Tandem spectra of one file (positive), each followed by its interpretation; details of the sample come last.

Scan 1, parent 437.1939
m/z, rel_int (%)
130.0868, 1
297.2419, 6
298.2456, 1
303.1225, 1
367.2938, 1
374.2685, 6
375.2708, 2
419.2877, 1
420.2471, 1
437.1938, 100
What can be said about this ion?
Tentative composition C24H30NaO6+. This scan alone may not settle the call. Eluted at 9.4 min.

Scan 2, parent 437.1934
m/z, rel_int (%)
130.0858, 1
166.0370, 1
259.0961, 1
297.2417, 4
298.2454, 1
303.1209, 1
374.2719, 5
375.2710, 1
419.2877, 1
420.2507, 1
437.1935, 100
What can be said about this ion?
Ion formula C24H30NaO6+; adduct and structure open. This scan alone may not settle the call. Eluted at 9.4 min.

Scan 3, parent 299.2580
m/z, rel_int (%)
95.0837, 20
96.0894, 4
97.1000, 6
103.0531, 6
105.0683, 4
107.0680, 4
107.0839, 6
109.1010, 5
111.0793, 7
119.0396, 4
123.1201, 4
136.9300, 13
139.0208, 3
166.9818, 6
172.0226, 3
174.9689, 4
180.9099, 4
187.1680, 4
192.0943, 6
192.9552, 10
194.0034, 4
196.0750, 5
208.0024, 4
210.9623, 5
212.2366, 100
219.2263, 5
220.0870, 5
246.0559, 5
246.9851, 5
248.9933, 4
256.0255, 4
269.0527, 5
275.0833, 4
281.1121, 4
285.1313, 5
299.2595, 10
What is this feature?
Tentative composition C18H35O3+. This scan alone may not settle the call. Eluted at 9.8 min.

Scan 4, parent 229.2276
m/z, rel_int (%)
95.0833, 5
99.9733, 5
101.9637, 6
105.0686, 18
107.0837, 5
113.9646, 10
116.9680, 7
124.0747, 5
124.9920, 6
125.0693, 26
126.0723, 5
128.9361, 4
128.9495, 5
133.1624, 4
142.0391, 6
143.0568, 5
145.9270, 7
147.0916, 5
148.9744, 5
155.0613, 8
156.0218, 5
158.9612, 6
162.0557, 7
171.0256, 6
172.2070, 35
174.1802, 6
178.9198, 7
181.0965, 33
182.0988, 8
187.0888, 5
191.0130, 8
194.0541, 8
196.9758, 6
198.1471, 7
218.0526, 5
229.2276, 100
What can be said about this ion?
Ion formula C13H29N2O+; adduct and structure open. This scan alone may not settle the call. Eluted at 9.8 min.

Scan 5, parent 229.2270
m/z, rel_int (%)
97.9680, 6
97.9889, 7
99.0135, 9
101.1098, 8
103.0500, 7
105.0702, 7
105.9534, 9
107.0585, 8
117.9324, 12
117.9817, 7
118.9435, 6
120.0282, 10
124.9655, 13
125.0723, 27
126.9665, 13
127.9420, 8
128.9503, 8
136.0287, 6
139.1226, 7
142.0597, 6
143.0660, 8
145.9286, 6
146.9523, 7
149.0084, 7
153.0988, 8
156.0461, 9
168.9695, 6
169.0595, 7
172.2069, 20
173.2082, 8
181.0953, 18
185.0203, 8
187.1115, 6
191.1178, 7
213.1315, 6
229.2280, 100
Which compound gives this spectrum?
Tentative composition C13H29N2O+. This scan alone may not settle the call. Eluted at 9.8 min.

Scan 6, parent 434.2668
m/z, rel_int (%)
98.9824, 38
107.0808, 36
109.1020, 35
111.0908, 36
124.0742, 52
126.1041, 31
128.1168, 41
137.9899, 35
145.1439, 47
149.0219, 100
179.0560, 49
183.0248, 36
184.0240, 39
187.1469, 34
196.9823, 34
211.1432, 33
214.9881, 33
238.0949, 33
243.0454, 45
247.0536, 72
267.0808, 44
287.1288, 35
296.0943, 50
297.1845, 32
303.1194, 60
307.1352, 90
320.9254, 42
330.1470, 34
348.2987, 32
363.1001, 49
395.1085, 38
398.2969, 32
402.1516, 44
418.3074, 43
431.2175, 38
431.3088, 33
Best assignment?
Tentative composition C21H41NO6P+. Another ion of the same compound would help confirm this. Some main peaks are unassigned, so the spectrum may be mixed. Eluted at 9.9 min.

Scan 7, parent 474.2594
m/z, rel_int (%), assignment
95.0836, 2, 
109.0983, 2, 
120.9653, 16, 
121.1008, 2, 
135.1157, 1, 
136.9304, 1, 
137.1328, 1, 
145.9978, 5, 
153.1257, 1, 
164.0088, 4, 
176.9929, 4, 
192.9548, 1, 
195.0024, 9, 
210.9668, 2, 
237.2209, 1, 
311.2584, 26, C19H35O3+
312.2621, 6, 
333.2375, 1, 
335.1049, 1, 
351.2531, 4, 
413.2076, 10, C19H35NaO6P+
414.2092, 2, 
429.1697, 3, 
431.2169, 100, C19H37NaO7P+
432.2181, 17, 
433.2236, 2, 
439.0193, 1, 
447.1804, 4, 
456.2473, 1, 
474.2599, 24, C21H42NNaO7P+ precursor
What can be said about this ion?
A weak lead: LPE 16:1, C21H42NO7P, [M+Na]+. Estimated probability 0.52. Eluted at 9.9 min.

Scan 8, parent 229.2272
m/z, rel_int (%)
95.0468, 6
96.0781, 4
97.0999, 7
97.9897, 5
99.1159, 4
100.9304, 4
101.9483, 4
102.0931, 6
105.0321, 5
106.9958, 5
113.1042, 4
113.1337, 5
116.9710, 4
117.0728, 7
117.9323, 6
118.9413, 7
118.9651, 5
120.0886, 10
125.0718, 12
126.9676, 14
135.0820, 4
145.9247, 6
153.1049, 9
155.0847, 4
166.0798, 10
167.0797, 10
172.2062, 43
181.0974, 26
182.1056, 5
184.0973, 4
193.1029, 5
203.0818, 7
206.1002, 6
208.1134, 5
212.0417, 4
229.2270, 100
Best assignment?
Ion formula C13H29N2O+; adduct and structure open. This scan alone may not settle the call. Eluted at 9.9 min.

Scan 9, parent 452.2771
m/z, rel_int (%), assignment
95.0844, 4, C7H11+
97.0997, 3, 
98.9827, 3, 
107.0847, 1, 
109.0999, 2, 
111.1157, 1, 
121.1003, 3, 
123.1163, 1, 
135.1158, 2, 
142.0261, 2, 
155.0096, 5, C3H8O5P+
173.0208, 2, 
198.0516, 1, 
216.0628, 4, 
219.2098, 1, 
237.2209, 4, 
280.2639, 10, C18H34NO+
281.2659, 2, 
311.2578, 100, C19H35O3+
312.2612, 21, 
313.2651, 2, 
391.2252, 2, 
434.2679, 1, 
452.2762, 2, C21H43NO7P+ precursor
Best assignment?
A weak lead: LPE 16:1, C21H42NO7P, [M+H]+. Estimated probability 0.56. Eluted at 9.9 min.

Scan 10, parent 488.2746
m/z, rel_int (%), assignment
109.0999, 24, 
112.1200, 13, 
120.0806, 13, 
120.9653, 100, 
120.9806, 17, 
135.1154, 24, 
139.9987, 13, 
144.0755, 15, 
164.0088, 84, 
186.0407, 12, 
187.0499, 15, 
211.1454, 13, 
217.1266, 14, 
229.1176, 19, 
244.0535, 16, 
264.1535, 22, C13H23NNaO3+
289.0726, 18, 
295.6838, 17, 
299.2600, 13, 
317.2278, 16, 
325.2738, 85, C20H37O3+
325.6627, 15, 
326.2773, 28, 
335.1607, 13, 
347.2227, 12, C21H31O4+
347.2585, 14, 
391.1572, 17, 
408.9515, 14, 
437.2338, 17, 
445.2310, 87, C20H39NaO7P+
446.2395, 17, 
470.1219, 15, 
471.1166, 13, 
485.1548, 29, 
486.1578, 47, 
488.2750, 21, C22H44NNaO7P+ precursor
Which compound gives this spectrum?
Tentative composition C22H44NNaO7P+. This scan alone may not settle the call. Estimated probability 0.89. Eluted at 10.1 min.

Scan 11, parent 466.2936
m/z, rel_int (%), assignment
95.0845, 5, C7H11+
97.0633, 2, 
97.1002, 6, C7H13+
98.1017, 1, 
98.9836, 4, H4O4P+
99.0795, 1, 
107.0853, 2, 
109.0994, 4, C8H13+
111.0794, 1, 
111.1157, 2, 
121.1008, 4, 
124.0146, 1, 
135.1163, 5, C10H15+
137.1309, 2, 
142.0251, 2, 
149.1330, 1, 
155.0098, 6, C3H8O5P+
173.0208, 3, 
216.0634, 3, 
233.2267, 1, 
251.2390, 4, 
294.2801, 24, C19H36NO+
295.2816, 4, 
299.2592, 9, 
325.2743, 100, C20H37O3+
326.2769, 19, 
327.2797, 2, 
466.2959, 1, 
What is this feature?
A weak lead: LPE 17:1, C22H44NO7P, [M+H]+. Estimated probability 0.53. Eluted at 10.4 min.

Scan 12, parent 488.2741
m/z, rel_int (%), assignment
95.0848, 1, 
107.0876, 1, 
120.9654, 17, 
121.0999, 2, 
123.1164, 2, 
136.9301, 2, 
145.9981, 4, 
164.0092, 4, 
176.9912, 2, 
192.9586, 1, 
195.0027, 23, 
264.2054, 3, 
299.2569, 2, 
325.2731, 31, 
326.2775, 7, 
327.2820, 1, 
347.2569, 2, 
365.2639, 6, C20H38NaO4+
427.2242, 11, C20H37NaO6P+
428.2273, 3, 
443.1819, 3, 
445.1496, 1, 
445.2321, 100, C20H39NaO7P+
445.5236, 1, 
446.2364, 21, 
447.2393, 2, 
461.1964, 5, 
488.2750, 31, C22H44NNaO7P+ precursor
Annotation?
A weak lead: LPE 17:1, C22H44NO7P, [M+Na]+. Estimated probability 0.51. Eluted at 10.4 min.

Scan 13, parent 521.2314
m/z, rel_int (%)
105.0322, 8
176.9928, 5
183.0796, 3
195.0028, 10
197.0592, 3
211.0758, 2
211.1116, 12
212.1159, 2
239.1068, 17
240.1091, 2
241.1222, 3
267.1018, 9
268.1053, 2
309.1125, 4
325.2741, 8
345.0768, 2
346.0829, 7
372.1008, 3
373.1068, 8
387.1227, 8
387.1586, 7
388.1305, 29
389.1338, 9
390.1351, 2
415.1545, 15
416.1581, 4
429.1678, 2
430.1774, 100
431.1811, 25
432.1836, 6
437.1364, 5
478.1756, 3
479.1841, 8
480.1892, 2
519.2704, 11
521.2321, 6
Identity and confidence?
Ranked ion formulas (unconfirmed): C25H38NaO10+ 0.12. Eluted at 11.0 min.

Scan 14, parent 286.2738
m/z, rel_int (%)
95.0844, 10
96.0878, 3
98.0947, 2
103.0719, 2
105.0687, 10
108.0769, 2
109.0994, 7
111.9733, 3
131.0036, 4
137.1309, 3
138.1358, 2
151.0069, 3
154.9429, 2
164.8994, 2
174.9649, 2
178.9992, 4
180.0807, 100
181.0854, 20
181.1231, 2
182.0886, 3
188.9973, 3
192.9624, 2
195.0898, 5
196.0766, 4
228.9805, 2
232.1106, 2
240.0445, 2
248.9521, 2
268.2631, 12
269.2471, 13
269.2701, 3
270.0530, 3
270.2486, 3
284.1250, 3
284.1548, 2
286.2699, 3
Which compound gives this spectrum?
Tentative composition C17H36NO2+. Another ion of the same compound would help confirm this. Some main peaks are unassigned, so the spectrum may be mixed. Eluted at 11.2 min.

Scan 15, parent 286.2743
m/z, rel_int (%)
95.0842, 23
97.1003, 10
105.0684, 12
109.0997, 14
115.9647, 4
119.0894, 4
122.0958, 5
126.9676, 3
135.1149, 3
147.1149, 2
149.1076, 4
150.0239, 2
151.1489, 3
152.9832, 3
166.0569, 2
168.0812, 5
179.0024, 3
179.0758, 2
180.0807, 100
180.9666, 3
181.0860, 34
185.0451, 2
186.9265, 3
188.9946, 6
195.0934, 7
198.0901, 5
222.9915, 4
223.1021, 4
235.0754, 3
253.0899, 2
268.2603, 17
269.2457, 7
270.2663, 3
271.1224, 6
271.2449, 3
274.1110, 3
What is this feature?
Tentative composition C17H36NO2+. Some main peaks are unassigned, so the spectrum may be mixed. Eluted at 11.2 min.

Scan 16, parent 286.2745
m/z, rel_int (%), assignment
95.0842, 79, C7H11+
96.0867, 9, 
97.0996, 16, C7H13+
98.0729, 3, 
98.1054, 3, 
103.0525, 7, 
103.0732, 3, 
105.0689, 13, C8H9+
107.0866, 4, 
109.1002, 18, C8H13+
110.1034, 3, 
110.9746, 3, 
111.1152, 6, C8H15+
123.1163, 11, C9H15+
126.9679, 3, 
130.0649, 4, 
130.9995, 4, 
137.1316, 9, C10H17+
148.0743, 6, 
149.0102, 6, 
151.0045, 5, 
162.9818, 3, 
168.0795, 3, 
178.9973, 3, 
180.0809, 100, 
181.0871, 34, 
182.0905, 8, 
195.0920, 6, 
196.0752, 7, 
201.0210, 3, 
226.2535, 4, 
268.2614, 37, C17H34NO+
269.2486, 21, C17H33O2+
271.1228, 7, 
283.0978, 3, 
286.2768, 6, 
Best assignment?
Tentative composition C17H36NO2+. Estimated probability 0.65. Eluted at 11.2 min.

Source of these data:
Organism or sample type: Photorhabdus or Xenorhabdus
MS platform: impact
Preparation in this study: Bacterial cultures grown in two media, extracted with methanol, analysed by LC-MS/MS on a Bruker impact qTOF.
Method: Bruker impact qTOF LC-MS/MS
Extract: methanol
Material: bacterial culture extract
Dataset: PhotoXeno Thai screen
Repository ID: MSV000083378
